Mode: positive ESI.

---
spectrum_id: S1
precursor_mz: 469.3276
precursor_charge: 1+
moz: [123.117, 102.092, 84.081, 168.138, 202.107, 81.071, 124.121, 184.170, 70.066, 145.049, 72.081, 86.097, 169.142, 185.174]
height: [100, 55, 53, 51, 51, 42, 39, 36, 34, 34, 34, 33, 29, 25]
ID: Ranked ion formulas (unconfirmed): C25H45N2O6+ (56% of fragment height). Fragments with one fitting formula: 168.138 C10H18NO+, 123.117 C9H15+, 102.092 C5H12NO+, 86.097 C5H12N+, 84.081 C5H10N+, 81.071 C6H9+, 72.081 C4H10N+. Commonly read as 86.097 (leucine or isoleucine immonium), 84.081 (lysine or pipecolate immonium), though other structures fit. RT = 8.5 min

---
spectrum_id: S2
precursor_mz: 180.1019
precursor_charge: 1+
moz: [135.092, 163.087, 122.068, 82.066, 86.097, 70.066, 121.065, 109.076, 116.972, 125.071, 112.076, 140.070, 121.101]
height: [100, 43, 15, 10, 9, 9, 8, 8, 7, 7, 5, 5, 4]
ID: Best ion formula, uncertain: C10H14NO2+. Much of the strong signal is not assigned to this ion. RT = 8.4 min

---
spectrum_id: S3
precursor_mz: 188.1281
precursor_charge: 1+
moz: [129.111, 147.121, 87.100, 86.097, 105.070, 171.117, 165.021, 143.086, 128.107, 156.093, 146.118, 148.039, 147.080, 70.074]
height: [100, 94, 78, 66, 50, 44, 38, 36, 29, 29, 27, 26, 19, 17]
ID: C9H18NO3+; most likely C9H17NO3 as [M+H]+. No structure assigned. Much of the strong signal is not assigned to this ion. RT = 8.6 min

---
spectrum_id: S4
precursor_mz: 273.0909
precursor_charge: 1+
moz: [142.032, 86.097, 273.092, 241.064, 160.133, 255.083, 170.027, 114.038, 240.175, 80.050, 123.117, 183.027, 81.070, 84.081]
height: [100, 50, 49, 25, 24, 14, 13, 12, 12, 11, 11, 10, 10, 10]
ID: Ranked ion formulas (unconfirmed): C11H17N2O4S+ (71% of fragment height). If right, neutral C11H16N2O4S, [M+H]+. Assuming C11H17N2O4S+: fragment formulas: 241.064 C10H13N2O3S+, 170.027 C7H8NO2S+, 142.032 C6H8NOS+, 123.117 C9H15+, 114.038 C5H8NS+, 86.097 C5H12N+, 84.081 C5H10N+, 81.070 C6H9+, 80.050 C5H6N+. Mass differences fit CH4O to 241.064. RT = 8.5 min

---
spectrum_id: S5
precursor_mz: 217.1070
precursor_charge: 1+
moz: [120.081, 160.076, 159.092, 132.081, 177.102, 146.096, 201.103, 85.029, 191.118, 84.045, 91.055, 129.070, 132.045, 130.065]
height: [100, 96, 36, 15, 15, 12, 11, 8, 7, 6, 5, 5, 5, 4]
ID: Fragments with one fitting formula: 160.076 C10H10NO+, 159.092 C10H11N2+, 146.096 C10H12N+, 132.081 C9H10N+, 120.081 C8H10N+, 91.055 C7H7+, 85.029 C4H5O2+, 84.045 C4H6NO+. Commonly read as 159.092 (tryptophan immonium), 120.081 (phenylalanine immonium), though other structures fit. RT = 8.4 min

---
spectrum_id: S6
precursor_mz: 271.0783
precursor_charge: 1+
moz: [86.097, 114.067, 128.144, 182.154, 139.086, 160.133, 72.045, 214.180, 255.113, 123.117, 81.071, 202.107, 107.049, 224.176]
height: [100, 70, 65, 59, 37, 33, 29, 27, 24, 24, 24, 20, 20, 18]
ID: Fragments with one fitting formula: 139.086 C7H11N2O+, 114.067 C4H8N3O+, 107.049 C7H7O+, 81.071 C6H9+. RT = 8.5 min

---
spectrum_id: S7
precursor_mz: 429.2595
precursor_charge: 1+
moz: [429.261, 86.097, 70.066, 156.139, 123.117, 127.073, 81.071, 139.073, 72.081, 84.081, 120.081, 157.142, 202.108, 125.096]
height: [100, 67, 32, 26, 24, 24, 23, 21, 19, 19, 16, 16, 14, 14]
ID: Ranked ion formulas (unconfirmed): C21H37N2O7+ (84% of fragment height). If right, neutral C21H36N2O7, [M+H]+. Assuming C21H37N2O7+: peaks explained: 202.108 C9H16NO4+, 156.139 C9H18NO+, 125.096 C8H13O+, 123.117 C9H15+, 120.081 C8H10N+, 86.097 C5H12N+, 84.081 C5H10N+, 81.071 C6H9+, 72.081 C4H10N+, 70.066 C4H8N+. RT = 8.6 min

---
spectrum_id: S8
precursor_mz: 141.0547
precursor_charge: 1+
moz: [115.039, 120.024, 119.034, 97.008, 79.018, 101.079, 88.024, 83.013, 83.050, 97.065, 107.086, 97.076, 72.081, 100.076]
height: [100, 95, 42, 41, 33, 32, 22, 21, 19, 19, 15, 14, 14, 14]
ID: Composition C7H9O3+; not identified further. Much of the strong signal is not assigned to this ion. RT = 8.3 min

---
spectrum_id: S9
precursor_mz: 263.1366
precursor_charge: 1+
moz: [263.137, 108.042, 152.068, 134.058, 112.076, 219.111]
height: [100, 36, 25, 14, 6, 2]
label: ["C12H20N2NaO3+ (precursor)", "C4H7NNaO+", "C6H11NNaO2+", "C6H9NNaO+", "C6H10NO+", "C10H16N2NaO2+ loss of C2H4O"]
ID: Best ion formula, uncertain: C12H20N2NaO3+. Estimated probability 0.70. RT = 8.6 min.
Possible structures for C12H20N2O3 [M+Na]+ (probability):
28% 1-[1-[1-(2-oxopyrrolidin-1-yl)ethoxy]ethyl]pyrrolidin-2-one, CC(OC(C)N1CCCC1=O)N1CCCC1=O
7% C=C(C)C(=O)NC(C)OC(C)NC(=O)C(=C)C
65% other

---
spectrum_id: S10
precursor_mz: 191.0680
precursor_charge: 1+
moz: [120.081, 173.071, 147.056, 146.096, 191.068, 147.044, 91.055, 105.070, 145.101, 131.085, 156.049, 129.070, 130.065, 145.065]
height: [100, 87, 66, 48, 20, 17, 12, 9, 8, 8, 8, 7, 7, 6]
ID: Fragments with one fitting formula: 105.070 C8H9+, 91.055 C7H7+. RT = 8.4 min

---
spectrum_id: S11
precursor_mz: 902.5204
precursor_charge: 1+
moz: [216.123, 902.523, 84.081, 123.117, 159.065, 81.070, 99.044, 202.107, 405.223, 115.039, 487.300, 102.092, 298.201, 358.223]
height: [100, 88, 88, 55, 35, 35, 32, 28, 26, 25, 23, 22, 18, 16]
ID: Fragments with one fitting formula: 123.117 C9H15+, 115.039 C5H7O3+, 102.092 C5H12NO+, 99.044 C5H7O2+, 84.081 C5H10N+, 81.070 C6H9+. Commonly read as 84.081 (lysine or pipecolate immonium), though other structures fit. RT = 8.4 min

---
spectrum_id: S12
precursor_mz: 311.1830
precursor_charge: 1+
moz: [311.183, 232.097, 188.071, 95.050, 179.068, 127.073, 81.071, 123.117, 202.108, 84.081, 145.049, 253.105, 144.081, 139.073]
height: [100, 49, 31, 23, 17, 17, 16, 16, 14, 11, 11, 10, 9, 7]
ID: Fragments with one fitting formula: 144.081 C10H10N+, 123.117 C9H15+, 95.050 C6H7O+, 84.081 C5H10N+, 81.071 C6H9+. Commonly read as 84.081 (lysine or pipecolate immonium), though other structures fit. RT = 8.4 min

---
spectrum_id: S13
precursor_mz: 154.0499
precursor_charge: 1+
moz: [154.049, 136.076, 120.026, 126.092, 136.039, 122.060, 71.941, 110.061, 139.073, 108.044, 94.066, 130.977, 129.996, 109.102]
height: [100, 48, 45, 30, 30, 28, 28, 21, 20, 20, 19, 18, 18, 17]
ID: C7H8NO3+; most likely C7H7NO3 as [M+H]+. No structure assigned. RT = 8.4 min

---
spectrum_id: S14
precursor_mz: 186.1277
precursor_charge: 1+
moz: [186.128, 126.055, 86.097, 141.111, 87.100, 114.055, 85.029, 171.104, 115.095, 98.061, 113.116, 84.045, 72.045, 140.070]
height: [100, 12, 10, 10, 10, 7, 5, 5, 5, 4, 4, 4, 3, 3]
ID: Fragments with one fitting formula: 86.097 C5H12N+. Commonly read as 86.097 (leucine or isoleucine immonium), though other structures fit. RT = 8.3 min

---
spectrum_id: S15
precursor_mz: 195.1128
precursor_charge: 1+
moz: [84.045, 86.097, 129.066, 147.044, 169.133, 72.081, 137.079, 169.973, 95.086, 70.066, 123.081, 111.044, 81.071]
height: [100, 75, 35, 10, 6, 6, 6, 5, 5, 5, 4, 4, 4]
label: ["C4H6NO+", "C5H12N+", "C5H9N2O2+ loss of C5H6", null, null, "C4H10N+", null, null, "C7H11+", "C4H8N+", "C8H11O+ loss of C2H4N2O", "C6H7O2+ loss of C4H8N2", "C6H9+"]
ID: Best ion formula, uncertain: C10H15N2O2+. Estimated probability 0.72. RT = 8.6 min

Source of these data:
The study covers: Fungi, Bacteria, Eukaryota
Preparation in this study: Sediment extracts analysed by UHPLC coupled to Q Exactive Orbitrap mass spectrometer.
Material: ocean sediment
Method: UHPLC Q Exactive Orbitrap
Project: Ocean Sediments
MassIVE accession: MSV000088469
